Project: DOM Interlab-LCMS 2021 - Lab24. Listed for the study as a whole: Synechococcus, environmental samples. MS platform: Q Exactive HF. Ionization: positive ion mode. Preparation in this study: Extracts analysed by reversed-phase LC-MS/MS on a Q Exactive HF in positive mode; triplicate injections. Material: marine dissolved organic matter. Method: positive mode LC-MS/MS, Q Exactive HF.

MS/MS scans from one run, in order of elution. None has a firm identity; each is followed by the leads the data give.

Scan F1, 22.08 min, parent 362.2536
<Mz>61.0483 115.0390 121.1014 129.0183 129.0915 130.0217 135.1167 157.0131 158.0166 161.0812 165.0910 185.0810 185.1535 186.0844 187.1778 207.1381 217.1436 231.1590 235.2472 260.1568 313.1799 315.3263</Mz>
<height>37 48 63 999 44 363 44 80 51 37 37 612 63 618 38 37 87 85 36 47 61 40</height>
<ion>"" "C5H7O3+" "C9H13+" "C5H5O4+" "C7H13O2+" "" "C10H15+" "C6H5O5+" "" "" "" "C9H13O4+" "C11H21O2+" "" "" "" "C11H21O4+" "C12H23O4+" "" "" "" ""</ion>
Assignment: Tentative composition C18H36NO6+. Another ion of the same compound would help confirm this.

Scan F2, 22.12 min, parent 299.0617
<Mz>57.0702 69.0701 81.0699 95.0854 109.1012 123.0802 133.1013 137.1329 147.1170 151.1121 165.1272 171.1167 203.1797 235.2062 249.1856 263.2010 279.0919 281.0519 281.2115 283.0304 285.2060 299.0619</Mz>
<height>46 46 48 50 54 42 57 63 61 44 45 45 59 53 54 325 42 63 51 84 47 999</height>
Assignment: Precursor loses H2O to 281.0519. By mass alone: 95.0854 C7H11+, 81.0699 C6H9+, 69.0701 C5H9+, 57.0702 C4H9+.

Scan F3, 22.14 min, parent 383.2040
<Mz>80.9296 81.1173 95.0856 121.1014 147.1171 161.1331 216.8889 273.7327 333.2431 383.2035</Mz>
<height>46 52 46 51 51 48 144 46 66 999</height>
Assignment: Composition C18H32NaO7+; not identified further. Another ion of the same compound would help confirm this.

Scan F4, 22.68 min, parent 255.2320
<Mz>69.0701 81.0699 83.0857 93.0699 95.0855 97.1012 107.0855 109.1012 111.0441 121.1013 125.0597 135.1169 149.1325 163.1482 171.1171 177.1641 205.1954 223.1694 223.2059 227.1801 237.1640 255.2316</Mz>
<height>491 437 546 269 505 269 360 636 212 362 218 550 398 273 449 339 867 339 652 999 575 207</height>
<ion>"C5H9+" "C6H9+" "C6H11+" "C7H9+" "C7H11+" "C7H13+" "C8H11+" "C8H13+" "" "C9H13+" "" "C10H15+" "" "" "" "C13H21+" "C15H25+" "" "C15H27O+" "" "" "precursor"</ion>
Assignment: Composition C16H31O2+; not identified further. Class: Fatty Acyls.

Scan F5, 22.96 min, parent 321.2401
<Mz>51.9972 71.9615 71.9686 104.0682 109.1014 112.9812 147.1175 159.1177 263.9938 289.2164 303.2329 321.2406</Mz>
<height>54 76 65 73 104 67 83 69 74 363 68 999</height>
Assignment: Tentative composition C18H34NaO3+. The call may need more than this one scan.

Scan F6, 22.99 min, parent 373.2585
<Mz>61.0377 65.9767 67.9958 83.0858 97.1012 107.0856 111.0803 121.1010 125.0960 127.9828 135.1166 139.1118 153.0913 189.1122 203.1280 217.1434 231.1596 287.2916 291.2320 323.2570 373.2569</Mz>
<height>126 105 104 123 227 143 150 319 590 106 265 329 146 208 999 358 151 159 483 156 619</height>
<ion>"" "" "" "C6H11+" "C7H13+" "C8H11+" "C7H11O+" "C9H13+" "C8H13O+" "" "C10H15+" "C9H15O+" "C9H13O2+" "C9H17O4+" "C10H19O4+" "C11H21O4+" "C12H23O4+" "" "C19H31O2+" "" "precursor"</ion>
Assignment: Tentative composition C20H37O6+.

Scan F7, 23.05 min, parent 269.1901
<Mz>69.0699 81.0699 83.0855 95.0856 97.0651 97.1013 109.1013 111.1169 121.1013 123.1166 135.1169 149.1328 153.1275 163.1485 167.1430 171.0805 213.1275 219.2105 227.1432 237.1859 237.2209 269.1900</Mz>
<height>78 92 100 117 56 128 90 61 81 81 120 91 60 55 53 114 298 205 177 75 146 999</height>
<ion>"C5H9+" "C6H9+" "C6H11+" "C7H11+" "C6H9O+" "C7H13+" "C8H13+" "C8H15+" "C9H13+" "C9H15+" "C10H15+" "C11H17+" "C10H17O+" "C12H19+" "C11H19O+" "C12H11O+" "C15H17O+" "" "C16H19O+" "" "" "precursor"</ion>
Assignment: Composition C19H25O+; not identified further. This scan alone may not settle the call.

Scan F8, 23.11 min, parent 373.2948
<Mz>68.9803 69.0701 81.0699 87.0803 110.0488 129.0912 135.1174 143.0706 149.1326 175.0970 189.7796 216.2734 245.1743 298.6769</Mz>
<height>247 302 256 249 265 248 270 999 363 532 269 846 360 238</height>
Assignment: By mass alone: 149.1326 C11H17+, 143.0706 C7H11O3+, 129.0912 C7H13O2+, 87.0803 C5H11O+, 81.0699 C6H9+, 69.0701 C5H9+.

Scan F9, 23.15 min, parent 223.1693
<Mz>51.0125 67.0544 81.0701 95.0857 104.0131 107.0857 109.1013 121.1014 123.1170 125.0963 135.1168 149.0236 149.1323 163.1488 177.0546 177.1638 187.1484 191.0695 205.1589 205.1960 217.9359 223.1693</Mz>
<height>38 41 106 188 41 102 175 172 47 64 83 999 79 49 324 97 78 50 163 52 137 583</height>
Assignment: Composition C14H23O2+; not identified further.

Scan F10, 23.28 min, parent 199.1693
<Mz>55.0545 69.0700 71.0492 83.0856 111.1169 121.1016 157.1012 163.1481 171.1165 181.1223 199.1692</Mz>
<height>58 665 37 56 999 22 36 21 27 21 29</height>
<ion>"C4H7+" "C5H9+" "" "C6H11+" "C8H15+" "" "" "" "" "" "precursor"</ion>
Assignment: Likely formula C12H22O2 ([M+H]+, ion C12H23O2+).

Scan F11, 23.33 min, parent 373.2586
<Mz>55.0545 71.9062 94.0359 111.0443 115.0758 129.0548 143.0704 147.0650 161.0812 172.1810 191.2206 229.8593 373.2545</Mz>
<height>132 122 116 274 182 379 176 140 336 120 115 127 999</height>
<ion>"C4H7+" "" "" "C6H7O2+" "C6H11O2+" "C6H9O3+" "C7H11O3+" "C6H11O4+" "C7H13O4+" "" "" "" "precursor"</ion>
Assignment: Tentative composition C20H37O6+.

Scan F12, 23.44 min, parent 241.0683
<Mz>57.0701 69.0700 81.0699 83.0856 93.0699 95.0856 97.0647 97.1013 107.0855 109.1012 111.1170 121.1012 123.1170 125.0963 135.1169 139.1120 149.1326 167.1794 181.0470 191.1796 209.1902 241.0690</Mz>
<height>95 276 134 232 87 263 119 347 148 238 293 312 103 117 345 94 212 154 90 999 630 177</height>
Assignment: Tentative composition C9H14NaO6+. The call may need more than this one scan. Much of the strong signal is not assigned to this ion.

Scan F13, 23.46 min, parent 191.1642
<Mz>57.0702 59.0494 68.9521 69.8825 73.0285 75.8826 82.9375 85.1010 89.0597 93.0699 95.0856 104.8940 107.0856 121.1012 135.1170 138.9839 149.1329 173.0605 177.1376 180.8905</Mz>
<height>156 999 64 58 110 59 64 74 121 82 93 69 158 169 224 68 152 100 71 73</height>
<ion>"C4H9+" "C3H7O+" "" "" "C3H5O2+" "" "" "C6H13+" "C4H9O2+" "C7H9+" "C7H11+" "" "C8H11+" "C9H13+" "" "" "" "" "" ""</ion>
Assignment: Likely formula C10H22O3 ([M+H]+, ion C10H23O3+). Class: Organooxygen compounds.

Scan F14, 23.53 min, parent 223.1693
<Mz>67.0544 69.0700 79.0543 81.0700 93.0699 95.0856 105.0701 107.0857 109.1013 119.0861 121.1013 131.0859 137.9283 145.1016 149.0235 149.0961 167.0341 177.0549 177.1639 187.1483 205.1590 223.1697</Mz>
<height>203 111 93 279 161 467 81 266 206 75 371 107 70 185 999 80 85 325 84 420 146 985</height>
<ion>"C5H7+" "C5H9+" "C6H7+" "C6H9+" "C7H9+" "C7H11+" "C8H9+" "C8H11+" "C8H13+" "C9H11+" "C9H13+" "" "" "C11H13+" "" "C10H13O+" "" "" "C13H21+" "C14H19+" "C14H21O+" "precursor"</ion>
Assignment: Composition C14H23O2+; not identified further.

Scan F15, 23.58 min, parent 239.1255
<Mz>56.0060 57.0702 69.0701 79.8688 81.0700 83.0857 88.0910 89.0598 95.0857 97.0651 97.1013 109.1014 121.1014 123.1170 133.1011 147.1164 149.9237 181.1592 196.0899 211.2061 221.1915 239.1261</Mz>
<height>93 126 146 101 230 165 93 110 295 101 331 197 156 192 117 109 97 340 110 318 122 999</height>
<ion>"" "C4H9+" "C5H9+" "" "C6H9+" "C6H11+" "" "C4H9O2+" "C7H11+" "C6H9O+" "C7H13+" "C8H13+" "C9H13+" "C9H15+" "C10H13+" "C11H15+" "" "" "" "" "" "precursor"</ion>
Assignment: Likely formula C11H20O4 ([M+Na]+, ion C11H20NaO4+). Another ion of the same compound would help confirm this.

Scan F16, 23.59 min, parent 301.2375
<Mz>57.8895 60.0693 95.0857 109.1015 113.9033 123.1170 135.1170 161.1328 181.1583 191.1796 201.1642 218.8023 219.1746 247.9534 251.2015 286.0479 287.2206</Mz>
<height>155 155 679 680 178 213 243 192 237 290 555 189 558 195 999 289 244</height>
<ion>"" "" "C7H11+" "C8H13+" "" "C9H15+" "C10H15+" "C12H17+" "C12H21O+" "C14H23+" "C15H21+" "" "C15H23O+" "" "C16H27O2+" "" ""</ion>
Assignment: Tentative composition C17H33O4+.

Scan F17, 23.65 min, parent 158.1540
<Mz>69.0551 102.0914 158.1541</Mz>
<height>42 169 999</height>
<ion>"" "C5H12NO+" "precursor"</ion>
Assignment: Likely formula C9H19NO ([M+H]+, ion C9H20NO+). This scan alone may not settle the call.

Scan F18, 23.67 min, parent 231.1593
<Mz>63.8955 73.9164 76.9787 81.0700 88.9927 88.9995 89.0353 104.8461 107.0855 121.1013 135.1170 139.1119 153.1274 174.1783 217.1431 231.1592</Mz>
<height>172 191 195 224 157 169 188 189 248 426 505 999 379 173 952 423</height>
<ion>"" "" "" "C6H9+" "" "" "" "" "C8H11+" "C9H13+" "C10H15+" "C9H15O+" "C10H17O+" "" "C11H21O4+" "precursor"</ion>
Assignment: Tentative composition C12H23O4+.
Ranked candidates for C12H22O4 [M+H]+: methyl 9-acetyloxynonanoate, COC(=O)CCCCCCCCOC(C)=O: 9%; COC(=O)CC1(C)CC(C)C(C(C)CO)O1: 4%; something else: 87%

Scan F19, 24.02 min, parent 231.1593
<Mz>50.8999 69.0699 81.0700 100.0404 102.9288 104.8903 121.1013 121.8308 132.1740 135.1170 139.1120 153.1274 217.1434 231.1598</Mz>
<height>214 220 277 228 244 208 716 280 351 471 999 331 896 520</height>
<ion>"" "C5H9+" "C6H9+" "" "" "" "C9H13+" "" "" "C10H15+" "C9H15O+" "C10H17O+" "C11H21O4+" "precursor"</ion>
Assignment: Tentative composition C12H23O4+.

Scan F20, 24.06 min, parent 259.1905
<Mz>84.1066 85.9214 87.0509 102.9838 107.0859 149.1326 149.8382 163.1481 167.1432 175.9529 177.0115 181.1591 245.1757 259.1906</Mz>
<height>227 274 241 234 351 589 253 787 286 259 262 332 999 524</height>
<ion>"" "" "" "" "C8H11+" "C11H17+" "" "C12H19+" "C11H19O+" "" "" "C12H21O+" "C13H25O4+" "precursor"</ion>
Assignment: Tentative composition C14H27O4+.

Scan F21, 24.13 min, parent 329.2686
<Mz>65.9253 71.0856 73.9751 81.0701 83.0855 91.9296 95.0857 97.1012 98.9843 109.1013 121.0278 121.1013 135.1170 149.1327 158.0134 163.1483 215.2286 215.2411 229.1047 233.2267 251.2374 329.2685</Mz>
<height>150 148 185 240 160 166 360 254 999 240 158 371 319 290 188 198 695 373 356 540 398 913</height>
<ion>"" "C5H11+" "" "C6H9+" "C6H11+" "" "C7H11+" "C7H13+" "" "C8H13+" "" "C9H13+" "C10H15+" "C11H17+" "" "C12H19+" "" "" "" "C17H29+" "C17H31O+" "precursor"</ion>
Assignment: Tentative composition C19H37O4+.

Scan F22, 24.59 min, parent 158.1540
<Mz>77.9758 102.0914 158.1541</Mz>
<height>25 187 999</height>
<ion>"" "C5H12NO+" "precursor"</ion>
Assignment: Likely formula C9H19NO ([M+H]+, ion C9H20NO+). This scan alone may not settle the call.
Ranked candidates for C9H19NO [M+H]+: N,N-dibutylformamide, CCCCN(C=O)CCCC: 26%; N-tert-butyl-2,2-dimethylpropanamide, CC(C)(C)NC(=O)C(C)(C)C: 4%; something else: 70%
